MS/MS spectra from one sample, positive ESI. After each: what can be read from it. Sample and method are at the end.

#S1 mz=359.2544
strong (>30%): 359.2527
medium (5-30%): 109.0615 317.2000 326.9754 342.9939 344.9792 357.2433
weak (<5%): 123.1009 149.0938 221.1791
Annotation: Tentative composition C21H36NaO3+. A better scan would help confirm this. RT 447 s.

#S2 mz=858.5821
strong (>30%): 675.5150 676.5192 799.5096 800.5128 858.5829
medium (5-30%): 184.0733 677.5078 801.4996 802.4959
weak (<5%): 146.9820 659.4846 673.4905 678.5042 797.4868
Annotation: Ion C46H85NO11P+, likely [M+H]+ of C46H84NO11P; structure open. A better scan would help confirm this. RT 434 s.
Annotated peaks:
m/z 184.0733 C5H15NO4P+
m/z 799.5096 C43H76O11P+ loss of C3H9N
m/z 858.5829 C46H85NO11P+ (precursor)

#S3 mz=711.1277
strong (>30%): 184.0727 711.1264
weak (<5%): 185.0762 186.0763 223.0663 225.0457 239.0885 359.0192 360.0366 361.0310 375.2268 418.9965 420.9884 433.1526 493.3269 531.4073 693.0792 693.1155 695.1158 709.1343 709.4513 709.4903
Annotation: Candidate ion formulas, none certain: C29H31N2O17S+ (score 0.13, explains 77%). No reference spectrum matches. RT 441 s.

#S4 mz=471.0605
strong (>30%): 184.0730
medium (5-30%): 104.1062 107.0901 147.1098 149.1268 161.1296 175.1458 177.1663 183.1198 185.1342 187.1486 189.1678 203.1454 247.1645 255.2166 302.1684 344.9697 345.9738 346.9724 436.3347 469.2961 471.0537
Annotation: Fragments with one fitting formula: 149.1268 C6H17N2O2+, 104.1062 C5H14NO+. No formula scored well. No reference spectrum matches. RT 414 s.

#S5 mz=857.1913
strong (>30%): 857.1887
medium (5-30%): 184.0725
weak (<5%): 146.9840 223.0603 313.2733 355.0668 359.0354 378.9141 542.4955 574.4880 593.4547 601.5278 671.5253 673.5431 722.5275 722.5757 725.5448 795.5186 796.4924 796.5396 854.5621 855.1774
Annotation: Reads as siloxane background ion. A better scan would help confirm this. RT 521 s.

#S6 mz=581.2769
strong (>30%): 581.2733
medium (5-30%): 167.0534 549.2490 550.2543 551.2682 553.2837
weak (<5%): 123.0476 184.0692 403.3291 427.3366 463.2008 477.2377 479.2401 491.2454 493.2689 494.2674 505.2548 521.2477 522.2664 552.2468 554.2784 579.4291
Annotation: Ion C34H37N4O5+, likely [M+H]+ of C34H36N4O5; structure open. Class: Tetrapyrroles and derivatives. A better scan would help confirm this. RT 469 s.
Candidates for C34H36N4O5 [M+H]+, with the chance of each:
C=CC1=C(C)c2cc3nc(c4c5[nH]c(cc6[nH]c(cc1n2)C(C)C6CC)c(C)c5C(=O)OC4=O)C(CCC(=O)OC)C3C, p=21%
C=Cc1c2[nH]c(c1C)C=C1NC(=C3CC(=O)OC(=O)c4c3[nH]c(c4C)C=c3[nH]c(c(C)c3CC)=C2)C(CCC(=O)O)C1C, p=9%
C=Cc1c2[nH]c(c1C)C=C1NC(=C3c4[nH]c(c(C)c4C(=O)C3C(=O)O)C=c3[nH]c(c(C)c3CC)=C2)C(CCC(=O)O)C1C, p=3%
other, p=67%
Annotated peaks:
m/z 463.2008 C30H27N2O3+ loss of C4H10N2O2
m/z 491.2454 C31H31N4O2+ loss of C3H6O3
m/z 549.2490 C33H33N4O4+ loss of CH4O
m/z 551.2682 C33H35N4O4+ loss of CH2O
m/z 552.2468 C33H34N3O5+ loss of CH3N
m/z 553.2837 C33H37N4O4+ loss of CO
m/z 581.2733 C34H37N4O5+ (precursor)

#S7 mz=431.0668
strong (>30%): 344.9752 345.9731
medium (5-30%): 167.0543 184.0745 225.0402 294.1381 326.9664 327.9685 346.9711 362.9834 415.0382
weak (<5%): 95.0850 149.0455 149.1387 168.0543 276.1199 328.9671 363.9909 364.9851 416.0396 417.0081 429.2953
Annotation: Reads as inorganic or metal-containing ion. RT 414 s.

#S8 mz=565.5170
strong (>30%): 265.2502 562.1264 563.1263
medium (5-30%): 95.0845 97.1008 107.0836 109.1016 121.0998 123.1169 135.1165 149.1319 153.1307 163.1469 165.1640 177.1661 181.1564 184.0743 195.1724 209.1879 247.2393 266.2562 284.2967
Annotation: Ion formula C36H69O4+; adduct and structure open. Some main peaks are unassigned, so the spectrum may be mixed. RT 459 s.

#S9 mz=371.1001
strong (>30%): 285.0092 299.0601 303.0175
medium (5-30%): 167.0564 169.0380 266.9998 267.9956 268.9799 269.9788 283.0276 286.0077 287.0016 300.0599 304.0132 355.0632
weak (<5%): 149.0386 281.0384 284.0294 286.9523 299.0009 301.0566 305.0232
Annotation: Reads as siloxane background ion. RT 427 s.

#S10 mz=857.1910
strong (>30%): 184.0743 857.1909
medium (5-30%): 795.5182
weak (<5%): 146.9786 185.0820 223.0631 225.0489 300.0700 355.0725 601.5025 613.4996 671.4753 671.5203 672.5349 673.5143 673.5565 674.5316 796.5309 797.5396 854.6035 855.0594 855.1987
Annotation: Reads as siloxane background ion. A better scan would help confirm this. RT 516 s.

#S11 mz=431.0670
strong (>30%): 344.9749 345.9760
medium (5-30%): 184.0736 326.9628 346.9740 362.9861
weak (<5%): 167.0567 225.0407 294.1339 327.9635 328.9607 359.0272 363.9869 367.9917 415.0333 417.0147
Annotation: Reads as inorganic or metal-containing ion. RT 413 s.

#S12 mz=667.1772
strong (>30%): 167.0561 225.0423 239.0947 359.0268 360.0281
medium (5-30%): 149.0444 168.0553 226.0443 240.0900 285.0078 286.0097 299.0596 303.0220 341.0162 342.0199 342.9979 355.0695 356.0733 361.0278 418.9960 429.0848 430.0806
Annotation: Reads as siloxane background ion. RT 516 s.

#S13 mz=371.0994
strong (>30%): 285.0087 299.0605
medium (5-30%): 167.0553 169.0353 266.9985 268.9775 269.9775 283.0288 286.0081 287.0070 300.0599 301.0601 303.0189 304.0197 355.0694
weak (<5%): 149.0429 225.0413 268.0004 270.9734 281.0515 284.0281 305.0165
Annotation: Reads as siloxane background ion. RT 460 s.

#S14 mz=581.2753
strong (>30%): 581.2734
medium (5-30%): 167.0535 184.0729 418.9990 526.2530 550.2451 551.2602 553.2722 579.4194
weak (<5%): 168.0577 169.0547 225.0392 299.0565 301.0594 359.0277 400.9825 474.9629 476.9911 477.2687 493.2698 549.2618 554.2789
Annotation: Ion formula C34H37N4O5+; adduct and structure open. A better scan would help confirm this. RT 470 s.

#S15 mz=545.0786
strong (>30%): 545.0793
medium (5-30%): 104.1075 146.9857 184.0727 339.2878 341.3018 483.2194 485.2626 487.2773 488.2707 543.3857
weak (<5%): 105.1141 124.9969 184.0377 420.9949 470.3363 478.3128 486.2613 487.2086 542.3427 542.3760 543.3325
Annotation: Fragments with one fitting formula: 105.1141 C3H13N4+, 104.1075 C5H14NO+. No formula scored well. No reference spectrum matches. RT 454 s.

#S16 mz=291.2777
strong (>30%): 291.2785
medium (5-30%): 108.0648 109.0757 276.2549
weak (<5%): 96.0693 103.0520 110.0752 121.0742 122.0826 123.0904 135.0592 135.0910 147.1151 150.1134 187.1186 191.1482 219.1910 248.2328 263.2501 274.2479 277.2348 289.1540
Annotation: Tentative composition C19H35N2+. A better scan would help confirm this. RT 495 s.
Annotated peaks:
m/z 109.0757 C6H9N2+ loss of C13H26
m/z 123.0904 C7H11N2+ loss of C12H24
m/z 135.0910 C8H11N2+ loss of C11H24
m/z 147.1151 C11H15+ loss of C8H20N2
m/z 291.2785 C19H35N2+ (precursor)

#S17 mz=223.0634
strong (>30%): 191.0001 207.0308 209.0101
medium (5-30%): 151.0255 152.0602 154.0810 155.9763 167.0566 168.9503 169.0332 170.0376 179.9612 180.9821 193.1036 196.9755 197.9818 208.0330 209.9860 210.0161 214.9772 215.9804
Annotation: Reads as metal adduct ion. RT 492 s.

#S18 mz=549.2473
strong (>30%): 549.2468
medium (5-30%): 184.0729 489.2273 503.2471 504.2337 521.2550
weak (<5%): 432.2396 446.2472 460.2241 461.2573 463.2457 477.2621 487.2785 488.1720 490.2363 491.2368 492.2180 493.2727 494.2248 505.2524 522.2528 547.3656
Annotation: Precursor loses CO to 521.2550, C2H4O2 to 489.2273, C3H2O3 to 463.2457. No formula scored well. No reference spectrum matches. RT 471 s.

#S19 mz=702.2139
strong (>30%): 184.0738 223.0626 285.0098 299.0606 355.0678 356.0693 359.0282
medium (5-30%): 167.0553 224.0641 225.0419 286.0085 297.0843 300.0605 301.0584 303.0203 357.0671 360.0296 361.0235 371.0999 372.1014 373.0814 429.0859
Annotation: Reads as siloxane background ion. RT 516 s.

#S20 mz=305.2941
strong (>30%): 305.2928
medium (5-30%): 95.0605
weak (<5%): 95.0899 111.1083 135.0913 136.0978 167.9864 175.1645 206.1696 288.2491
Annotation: Ion C20H37N2+, likely [M+H]+ of C20H36N2; structure open. A better scan would help confirm this. RT 521 s.
Candidates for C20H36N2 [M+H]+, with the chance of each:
2-hexadecylpyrazine, CCCCCCCCCCCCCCCCc1cnccn1, p=41%
2-heptadec-1-enyl-1H-imidazole, CCCCCCCCCCCCCCCC=Cc1ncc[nH]1, p=10%
2-hexadecylpyrimidine, CCCCCCCCCCCCCCCCc1ncccn1, p=4%
4-hexadecylpyrimidine, CCCCCCCCCCCCCCCCc1ccncn1, p=4%
other, p=41%
Annotated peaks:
m/z 95.0605 C5H7N2+
m/z 135.0913 C8H11N2+ loss of C12H26
m/z 305.2928 C20H37N2+ (precursor)

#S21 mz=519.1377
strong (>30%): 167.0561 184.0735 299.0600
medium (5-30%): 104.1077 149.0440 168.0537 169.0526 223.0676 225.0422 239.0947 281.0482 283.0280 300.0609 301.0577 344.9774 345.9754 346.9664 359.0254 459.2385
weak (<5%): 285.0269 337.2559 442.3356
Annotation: Reads as siloxane background ion. RT 461 s.

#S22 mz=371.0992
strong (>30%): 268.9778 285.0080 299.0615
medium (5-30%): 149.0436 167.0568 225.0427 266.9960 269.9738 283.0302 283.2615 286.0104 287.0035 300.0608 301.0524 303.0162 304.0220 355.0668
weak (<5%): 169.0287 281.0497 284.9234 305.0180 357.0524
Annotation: Reads as siloxane background ion. RT 491 s.

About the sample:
Source given for the study: animalia
Instrument: maXis
Preparation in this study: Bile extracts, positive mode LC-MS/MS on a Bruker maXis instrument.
Method: positive mode LC-MS/MS, maXis
Material: bile
Study: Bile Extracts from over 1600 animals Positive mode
